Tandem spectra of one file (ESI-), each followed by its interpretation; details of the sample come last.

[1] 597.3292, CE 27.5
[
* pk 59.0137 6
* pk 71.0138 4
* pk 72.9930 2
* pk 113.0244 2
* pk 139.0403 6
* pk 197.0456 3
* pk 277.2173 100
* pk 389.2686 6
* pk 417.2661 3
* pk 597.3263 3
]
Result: Formula candidates: C31H49O11- 0.70; C32H45N4O7- 0.14. Under C31H49O11-: main product ions: 389.2686 C24H37O4-, 277.2173 C18H29O2-, 139.0403 C7H7O3-, 59.0137 C2H3O2-.

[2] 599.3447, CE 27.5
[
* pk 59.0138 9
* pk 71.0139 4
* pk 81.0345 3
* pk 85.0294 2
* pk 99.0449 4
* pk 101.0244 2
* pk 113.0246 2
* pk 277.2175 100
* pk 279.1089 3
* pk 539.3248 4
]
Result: Formula candidates: C31H51O11- 0.71. Under C31H51O11-: peaks explained: 539.3248 C29H47O9-, 277.2175 C18H29O2-, 59.0138 C2H3O2-.

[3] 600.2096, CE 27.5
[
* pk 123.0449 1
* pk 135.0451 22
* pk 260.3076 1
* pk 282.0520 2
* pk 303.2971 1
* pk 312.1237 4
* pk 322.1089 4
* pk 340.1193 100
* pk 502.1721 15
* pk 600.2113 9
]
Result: Formula candidates: C30H34NO12- 0.57; C31H38NO7S2- 0.23. The first would be C30H35NO12 as [M-H]-. Under C30H34NO12-: assigned ions: 502.1721 C25H28NO10-, 340.1193 C19H18NO5-, 322.1089 C19H16NO4-, 135.0451 C8H7O2-.

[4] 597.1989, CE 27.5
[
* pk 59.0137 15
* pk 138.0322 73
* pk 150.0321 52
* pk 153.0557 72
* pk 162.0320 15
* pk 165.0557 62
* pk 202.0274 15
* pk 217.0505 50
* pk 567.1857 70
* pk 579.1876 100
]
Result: Best ion formula, uncertain: C31H33O12-. (p = 0.51).
Assigned peaks: m/z 59.0137 C2H3O2-; m/z 138.0322 C7H6O3-•; m/z 150.0321 C8H6O3-•; m/z 153.0557 C8H9O3-; m/z 162.0320 C9H6O3-•; m/z 165.0557 C9H9O3-; m/z 202.0274 C11H6O4-•; m/z 217.0505 C12H9O4-; m/z 567.1857 C30H31O11- loss of CH2O; m/z 579.1876 C31H31O11- loss of H2O

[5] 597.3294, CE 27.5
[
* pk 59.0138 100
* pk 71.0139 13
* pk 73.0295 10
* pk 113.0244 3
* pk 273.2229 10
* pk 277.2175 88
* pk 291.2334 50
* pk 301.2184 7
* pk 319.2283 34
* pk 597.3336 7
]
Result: Best ion formula, uncertain: C31H49O11-. (p = 0.55).
Assigned peaks: m/z 59.0138 C2H3O2-; m/z 71.0139 C3H3O2-; m/z 73.0295 C3H5O2-; m/z 273.2229 C19H29O-; m/z 277.2175 C18H29O2-; m/z 291.2334 C19H31O2-; m/z 301.2184 C20H29O2-; m/z 319.2283 C20H31O3-; m/z 597.3336 C31H49O11- precursor

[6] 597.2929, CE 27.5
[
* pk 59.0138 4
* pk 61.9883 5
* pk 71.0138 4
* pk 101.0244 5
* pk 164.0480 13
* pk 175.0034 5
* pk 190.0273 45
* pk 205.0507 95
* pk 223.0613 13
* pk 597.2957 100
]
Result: By mass alone: 101.0244 C4H5O3-. Formula candidates: C30H45O12- 0.49.

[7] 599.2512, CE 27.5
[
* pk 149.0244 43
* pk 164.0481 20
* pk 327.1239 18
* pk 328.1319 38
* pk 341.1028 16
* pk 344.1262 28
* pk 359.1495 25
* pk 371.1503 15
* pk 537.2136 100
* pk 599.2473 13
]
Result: Formula candidates: C32H39O11- 0.44.

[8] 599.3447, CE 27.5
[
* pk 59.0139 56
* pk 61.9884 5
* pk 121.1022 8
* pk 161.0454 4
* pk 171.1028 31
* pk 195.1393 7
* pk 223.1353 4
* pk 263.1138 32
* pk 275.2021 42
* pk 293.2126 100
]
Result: Formula candidates: C31H51O11- 0.73; C32H47N4O7- 0.25. Under C31H51O11-: assigned ions: 293.2126 C18H29O3-, 275.2021 C18H27O2-, 263.1138 C11H19O7-, 195.1393 C12H19O2-, 171.1028 C9H15O3-, 161.0454 C6H9O5-, 121.1022 C9H13-, 59.0139 C2H3O2-.

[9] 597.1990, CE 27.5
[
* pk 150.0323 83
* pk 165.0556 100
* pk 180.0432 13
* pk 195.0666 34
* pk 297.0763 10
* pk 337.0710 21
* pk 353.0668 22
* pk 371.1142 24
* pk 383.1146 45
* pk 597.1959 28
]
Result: Formula candidates: C31H33O12- 0.43.

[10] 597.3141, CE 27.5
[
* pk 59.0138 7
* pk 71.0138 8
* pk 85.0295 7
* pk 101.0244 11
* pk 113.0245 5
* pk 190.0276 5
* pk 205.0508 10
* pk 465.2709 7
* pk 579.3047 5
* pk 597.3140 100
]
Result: Ion C27H49O14-, likely [M-H]- of C27H50O14; structure open. (p = 0.85).
Assigned peaks: m/z 59.0138 C2H3O2-; m/z 71.0138 C3H3O2-; m/z 85.0295 C4H5O2-; m/z 101.0244 C4H5O3-; m/z 113.0245 C5H5O3-; m/z 190.0276 C10H6O4-•; m/z 205.0508 C11H9O4-; m/z 465.2709 C22H41O10-; m/z 579.3047 C27H47O13- loss of H2O; m/z 597.3140 C27H49O14- precursor

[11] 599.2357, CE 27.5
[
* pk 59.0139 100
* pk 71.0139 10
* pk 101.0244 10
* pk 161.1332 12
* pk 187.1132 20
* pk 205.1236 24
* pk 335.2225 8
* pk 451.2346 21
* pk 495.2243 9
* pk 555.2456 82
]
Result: Ion C28H39O14-, likely [M-H]- of C28H40O14; structure open. (p = 0.76).
Assigned peaks: m/z 59.0139 C2H3O2-; m/z 71.0139 C3H3O2-; m/z 101.0244 C4H5O3-; m/z 161.1332 C12H17-; m/z 187.1132 C13H15O-; m/z 205.1236 C13H17O2-; m/z 335.2225 C20H31O4-; m/z 451.2346 C24H35O8-; m/z 495.2243 C25H35O10-; m/z 555.2456 C27H39O12- loss of CO2

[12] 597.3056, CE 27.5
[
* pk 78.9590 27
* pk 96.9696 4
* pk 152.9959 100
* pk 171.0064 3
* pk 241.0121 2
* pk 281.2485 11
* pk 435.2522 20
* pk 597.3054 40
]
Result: A weak lead: LPI 18:1, C27H51O12P, [M-H]-. (p = 0.69).
Assigned peaks: m/z 78.9590 O3P-; m/z 96.9696 H2O4P-; m/z 152.9959 C3H6O5P-; m/z 281.2485 C18H33O2-; m/z 435.2522 C21H40O7P-; m/z 597.3054 C27H50O12P- precursor

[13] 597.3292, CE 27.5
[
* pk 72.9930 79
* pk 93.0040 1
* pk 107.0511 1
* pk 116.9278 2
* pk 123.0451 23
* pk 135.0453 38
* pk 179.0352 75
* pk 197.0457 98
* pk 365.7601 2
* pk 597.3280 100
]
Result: Formula candidates: C31H49O11- 0.66; C32H45N4O7- 0.15. The first would be C31H50O11 as [M-H]-. Under C31H49O11-: fragment formulas: 197.0457 C9H9O5-, 179.0352 C9H7O4-, 135.0453 C8H7O2-, 123.0451 C7H7O2-, 72.9930 C2HO3-.

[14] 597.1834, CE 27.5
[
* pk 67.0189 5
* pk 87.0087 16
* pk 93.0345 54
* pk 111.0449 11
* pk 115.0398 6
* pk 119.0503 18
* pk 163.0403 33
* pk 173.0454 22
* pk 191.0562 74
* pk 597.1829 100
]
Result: Best ion formula, uncertain: C27H33O15-. (p = 0.71).
Assigned peaks: m/z 67.0189 C4H3O-; m/z 87.0087 C3H3O3-; m/z 93.0345 C6H5O-; m/z 111.0449 C6H7O2-; m/z 115.0398 C5H7O3-; m/z 119.0503 C8H7O-; m/z 163.0403 C9H7O3-; m/z 173.0454 C7H9O5-; m/z 191.0562 C7H11O6-; m/z 597.1829 C27H33O15- precursor

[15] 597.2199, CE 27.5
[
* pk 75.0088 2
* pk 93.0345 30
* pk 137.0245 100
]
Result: Best ion formula, uncertain: C28H37O14-. (p = 0.73).
Ranked candidates for C27H36O12 [M+HCOO]-: CCCCOC1OC2(C)CC(=O)C3CC2(OC2OC(CO)C(O)C(O)C2O)C13COC(=O)c1ccc(O)cc1 0.14; CCCCOC12CC3(C)OC(O1)C1(COC(=O)c4ccc(O)cc4)C2CC31OC1OC(CO)C(O)C(O)C1O 0.04; none of these 0.82
Assigned peaks: m/z 93.0345 C6H5O-; m/z 137.0245 C7H5O3-

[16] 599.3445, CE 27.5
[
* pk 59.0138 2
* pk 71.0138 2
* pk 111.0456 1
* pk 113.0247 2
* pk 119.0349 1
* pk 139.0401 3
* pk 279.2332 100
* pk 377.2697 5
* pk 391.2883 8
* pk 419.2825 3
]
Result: Formula candidates: C32H47N4O7- 0.17.

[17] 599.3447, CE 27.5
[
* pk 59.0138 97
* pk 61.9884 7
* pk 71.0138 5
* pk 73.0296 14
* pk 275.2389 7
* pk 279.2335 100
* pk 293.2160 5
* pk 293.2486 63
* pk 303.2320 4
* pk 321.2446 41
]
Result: Best ion formula, uncertain: C31H51O11-. (p = 0.73).
Assigned peaks: m/z 59.0138 C2H3O2-; m/z 71.0138 C3H3O2-; m/z 73.0296 C3H5O2-; m/z 275.2389 C19H31O-; m/z 279.2335 C18H31O2-; m/z 293.2486 C19H33O2-; m/z 303.2320 C20H31O2-; m/z 321.2446 C20H33O3-

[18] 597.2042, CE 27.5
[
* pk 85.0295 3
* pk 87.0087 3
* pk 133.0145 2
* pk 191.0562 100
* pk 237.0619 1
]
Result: Best ion formula, uncertain: C24H37O17-. (p = 0.51).
Assigned peaks: m/z 191.0562 C7H11O6-

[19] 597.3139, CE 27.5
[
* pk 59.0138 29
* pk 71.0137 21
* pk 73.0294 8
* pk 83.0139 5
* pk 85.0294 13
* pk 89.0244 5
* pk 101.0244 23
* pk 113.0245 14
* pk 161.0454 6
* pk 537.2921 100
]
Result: Precursor loses C2H4O2 to 537.2921. Formula candidates: C27H49O14- 0.75; C28H45N4O10- 0.11. Under C27H49O14-: fragment formulas: 537.2921 C25H45O12-, 161.0454 C6H9O5-, 113.0245 C5H5O3-, 101.0244 C4H5O3-, 89.0244 C3H5O3-, 85.0294 C4H5O2-, 83.0139 C4H3O2-, 73.0294 C3H5O2-, 71.0137 C3H3O2-, 59.0138 C2H3O2-.

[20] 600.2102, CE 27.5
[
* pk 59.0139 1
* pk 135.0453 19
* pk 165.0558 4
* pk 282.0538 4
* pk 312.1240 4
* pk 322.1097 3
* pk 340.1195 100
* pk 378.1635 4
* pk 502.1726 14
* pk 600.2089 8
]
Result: Formula candidates: C30H34NO12- 0.23.

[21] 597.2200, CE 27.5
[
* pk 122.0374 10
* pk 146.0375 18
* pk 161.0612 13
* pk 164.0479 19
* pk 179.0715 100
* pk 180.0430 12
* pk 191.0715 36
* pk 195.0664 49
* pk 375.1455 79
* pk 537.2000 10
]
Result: [M+CH3COO]- of C26H34O12; a weak lead is Olivil 4'-O-glucoside, COc1cc(C2OCC(O)(Cc3ccc(OC4OC(CO)C(O)C(O)C4O)c(OC)c3)C2CO)ccc1O or something close to it. Likely class: Lignan glycosides. (p = 0.61).
Ranked candidates for C26H34O12 [M+CH3COO]-: Olivil 4'-O-glucoside, COc1cc(C2OCC(O)(Cc3ccc(OC4OC(CO)C(O)C(O)C4O)c(OC)c3)C2CO)ccc1O 0.21; olivil 4-O-glucopyranoside, COc1cc(CC2(O)COC(c3ccc(OC4OC(CO)C(O)C(O)C4O)c(OC)c3)C2CO)ccc1O 0.05; Citrusin A, COc1cc(C=CCO)ccc1OC(CO)C(O)c1ccc(OC2OC(CO)C(O)C(O)C2O)c(OC)c1 0.04; none of these 0.70
Assigned peaks: m/z 122.0374 C7H6O2-•; m/z 146.0375 C9H6O2-•; m/z 161.0612 C10H9O2-; m/z 164.0479 C9H8O3-•; m/z 179.0715 C10H11O3-; m/z 180.0430 C9H8O4-•; m/z 191.0715 C11H11O3-; m/z 195.0664 C10H11O4-; m/z 375.1455 C20H23O7-; m/z 537.2000 C26H33O12- loss of C2H4O2

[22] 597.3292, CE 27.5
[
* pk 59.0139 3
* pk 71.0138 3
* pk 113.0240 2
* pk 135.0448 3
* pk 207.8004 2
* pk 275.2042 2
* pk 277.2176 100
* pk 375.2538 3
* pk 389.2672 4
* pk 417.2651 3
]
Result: Formula candidates: C32H45N4O7- 0.16.

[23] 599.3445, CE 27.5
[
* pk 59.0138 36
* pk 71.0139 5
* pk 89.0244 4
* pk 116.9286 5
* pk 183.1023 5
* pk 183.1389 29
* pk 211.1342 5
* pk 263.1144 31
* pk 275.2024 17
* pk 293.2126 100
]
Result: Formula candidates: C31H51O11- 0.87. Under C31H51O11-: main product ions: 293.2126 C18H29O3-, 275.2024 C18H27O2-, 263.1144 C11H19O7-, 211.1342 C12H19O3-, 183.1389 C11H19O2-, 183.1023 C10H15O3-, 89.0244 C3H5O3-, 71.0139 C3H3O2-, 59.0138 C2H3O2-.

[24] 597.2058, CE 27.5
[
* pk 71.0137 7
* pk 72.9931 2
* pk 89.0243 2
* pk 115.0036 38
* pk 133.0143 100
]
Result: Formula candidates: C24H37O17- 0.51. Under C24H37O17-: fragments: 133.0143 C4H5O5-, 115.0036 C4H3O4-, 71.0137 C3H3O2-.

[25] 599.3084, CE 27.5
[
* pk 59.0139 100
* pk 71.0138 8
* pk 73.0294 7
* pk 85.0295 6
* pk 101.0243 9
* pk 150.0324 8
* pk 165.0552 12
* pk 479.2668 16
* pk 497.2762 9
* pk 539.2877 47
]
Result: Best ion formula, uncertain: C30H47O12-. (p = 0.55).
Assigned peaks: m/z 59.0139 C2H3O2-; m/z 71.0138 C3H3O2-; m/z 73.0294 C3H5O2-; m/z 85.0295 C4H5O2-; m/z 101.0243 C4H5O3-; m/z 165.0552 C9H9O3-; m/z 479.2668 C26H39O8-; m/z 497.2762 C26H41O9-; m/z 539.2877 C28H43O10- loss of C2H4O2

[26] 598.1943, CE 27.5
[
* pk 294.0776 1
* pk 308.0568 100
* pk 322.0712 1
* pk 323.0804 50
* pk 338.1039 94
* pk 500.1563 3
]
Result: Formula candidates: C30H32NO12- 0.31.

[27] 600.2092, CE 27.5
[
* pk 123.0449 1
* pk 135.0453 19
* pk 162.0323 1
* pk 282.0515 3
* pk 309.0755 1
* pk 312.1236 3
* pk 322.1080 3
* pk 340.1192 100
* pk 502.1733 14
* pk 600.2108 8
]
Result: Formula candidates: C31H38NO7S2- 0.10.

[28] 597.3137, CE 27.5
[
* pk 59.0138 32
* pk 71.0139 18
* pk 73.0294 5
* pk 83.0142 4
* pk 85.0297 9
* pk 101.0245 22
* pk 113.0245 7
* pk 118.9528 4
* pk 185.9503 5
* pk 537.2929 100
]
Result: Precursor loses C2H4O2 to 537.2929. Formula candidates: C27H49O14- 0.81; C28H45N4O10- 0.16. Under C27H49O14-: fragments: 537.2929 C25H45O12-, 113.0245 C5H5O3-, 101.0245 C4H5O3-, 85.0297 C4H5O2-, 83.0142 C4H3O2-, 73.0294 C3H5O2-, 71.0139 C3H3O2-, 59.0138 C2H3O2-.

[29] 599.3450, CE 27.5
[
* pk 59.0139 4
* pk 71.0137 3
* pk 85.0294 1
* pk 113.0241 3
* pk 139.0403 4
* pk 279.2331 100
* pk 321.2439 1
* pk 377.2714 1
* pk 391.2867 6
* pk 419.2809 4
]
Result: Formula candidates: C31H51O11- 0.63; C32H47N4O7- 0.08. Under C31H51O11-: fragment formulas: 419.2809 C25H39O5-, 391.2867 C24H39O4-, 279.2331 C18H31O2-, 59.0139 C2H3O2-.

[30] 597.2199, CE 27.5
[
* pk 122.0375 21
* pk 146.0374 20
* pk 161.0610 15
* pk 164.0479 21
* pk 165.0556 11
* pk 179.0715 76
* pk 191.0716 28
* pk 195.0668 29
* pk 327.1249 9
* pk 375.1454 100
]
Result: [M+CH3COO]- of C26H34O12; a weak lead is Olivil 4'-O-glucoside, COc1cc(C2OCC(O)(Cc3ccc(OC4OC(CO)C(O)C(O)C4O)c(OC)c3)C2CO)ccc1O or something close to it. Likely class: Lignan glycosides. (p = 0.61).
Ranked candidates for C26H34O12 [M+CH3COO]-: Olivil 4'-O-glucoside, COc1cc(C2OCC(O)(Cc3ccc(OC4OC(CO)C(O)C(O)C4O)c(OC)c3)C2CO)ccc1O 0.22; olivil 4-O-glucopyranoside, COc1cc(CC2(O)COC(c3ccc(OC4OC(CO)C(O)C(O)C4O)c(OC)c3)C2CO)ccc1O 0.05; Citrusin A, COc1cc(C=CCO)ccc1OC(CO)C(O)c1ccc(OC2OC(CO)C(O)C(O)C2O)c(OC)c1 0.04; none of these 0.69
Assigned peaks: m/z 122.0375 C7H6O2-•; m/z 146.0374 C9H6O2-•; m/z 161.0610 C10H9O2-; m/z 164.0479 C9H8O3-•; m/z 165.0556 C9H9O3-; m/z 179.0715 C10H11O3-; m/z 191.0716 C11H11O3-; m/z 195.0668 C10H11O4-; m/z 327.1249 C19H19O5-; m/z 375.1454 C20H23O7-

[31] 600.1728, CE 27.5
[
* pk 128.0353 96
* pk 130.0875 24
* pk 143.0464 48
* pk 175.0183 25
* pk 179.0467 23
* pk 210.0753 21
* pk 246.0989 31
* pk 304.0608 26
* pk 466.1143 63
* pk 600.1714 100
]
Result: By mass alone: 143.0464 C5H7N2O3-, 130.0875 C6H12NO2-, 128.0353 C5H6NO3-.

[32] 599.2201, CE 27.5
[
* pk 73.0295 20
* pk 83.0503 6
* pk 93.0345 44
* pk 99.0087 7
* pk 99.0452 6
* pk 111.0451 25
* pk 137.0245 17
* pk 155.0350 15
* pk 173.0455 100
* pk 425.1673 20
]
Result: Formula candidates: C24H39O17- 0.60; C35H36O7P- 0.29; C25H35N4O13- 0.10. Under C24H39O17-: main product ions: 425.1673 C17H29O12-, 173.0455 C7H9O5-, 155.0350 C7H7O4-, 137.0245 C7H5O3-, 111.0451 C6H7O2-, 99.0452 C5H7O2-, 99.0087 C4H3O3-, 93.0345 C6H5O-, 83.0503 C5H7O-, 73.0295 C3H5O2-.

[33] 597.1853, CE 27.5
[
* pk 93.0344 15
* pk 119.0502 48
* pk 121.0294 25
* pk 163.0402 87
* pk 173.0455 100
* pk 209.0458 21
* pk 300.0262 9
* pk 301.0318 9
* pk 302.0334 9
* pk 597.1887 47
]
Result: By mass alone: 93.0344 C6H5O-.

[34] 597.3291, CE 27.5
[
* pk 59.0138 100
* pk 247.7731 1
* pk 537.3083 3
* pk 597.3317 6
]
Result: Best ion formula, uncertain: C31H49O11-. (p = 0.79).
Ranked candidates for C30H48O9 [M+HCOO]-: CCC(O)C(C)C1OC1CC(C)C=CC=C(C)C1OC(=O)CC(O)CCC(O)(COC(C)=O)C(O)C=CC1C 0.10; none of these 0.90
Assigned peaks: m/z 59.0138 C2H3O2-; m/z 597.3317 C31H49O11- precursor

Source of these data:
Study organism: Coptis chinensis
MS platform: Q Exactive
Data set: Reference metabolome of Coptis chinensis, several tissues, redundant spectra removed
